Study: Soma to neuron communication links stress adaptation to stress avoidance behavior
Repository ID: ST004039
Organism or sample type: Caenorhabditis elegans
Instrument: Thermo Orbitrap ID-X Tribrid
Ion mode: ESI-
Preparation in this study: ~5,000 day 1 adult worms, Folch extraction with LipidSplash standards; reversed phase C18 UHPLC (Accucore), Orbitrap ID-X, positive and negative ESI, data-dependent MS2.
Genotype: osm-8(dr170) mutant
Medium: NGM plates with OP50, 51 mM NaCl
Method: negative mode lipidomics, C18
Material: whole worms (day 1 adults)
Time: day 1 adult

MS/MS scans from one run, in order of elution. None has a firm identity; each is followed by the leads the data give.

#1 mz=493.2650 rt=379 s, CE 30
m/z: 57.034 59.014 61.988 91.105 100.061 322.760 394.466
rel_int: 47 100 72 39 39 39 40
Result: Best ion formula, uncertain: C23H41O11-. Another ion of the same compound would help confirm this. Some main peaks are unassigned, so the spectrum may be mixed.

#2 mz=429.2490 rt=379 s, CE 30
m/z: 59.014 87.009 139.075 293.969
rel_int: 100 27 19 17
assignment: [C2H3O2-] [C3H3O3-] - -
Result: Best ion formula, uncertain: C22H37O8-. The spectrum may be mixed.

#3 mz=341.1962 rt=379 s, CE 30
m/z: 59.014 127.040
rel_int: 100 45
assignment: [C2H3O2-] [C6H7O3-]
Result: Best ion formula, uncertain: C18H29O6-. The spectrum may be mixed.
